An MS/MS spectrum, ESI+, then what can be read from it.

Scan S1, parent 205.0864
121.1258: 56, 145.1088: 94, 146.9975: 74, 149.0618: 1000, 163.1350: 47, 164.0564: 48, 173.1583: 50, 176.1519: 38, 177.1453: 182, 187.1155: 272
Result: Best ion formula, uncertain: C12H13O3+. A better scan would help confirm this. Much of the strong signal is not assigned to this ion. It comes off at 16.9 min.

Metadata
Mass spectrometer: LTQ Velos ETD
Sample: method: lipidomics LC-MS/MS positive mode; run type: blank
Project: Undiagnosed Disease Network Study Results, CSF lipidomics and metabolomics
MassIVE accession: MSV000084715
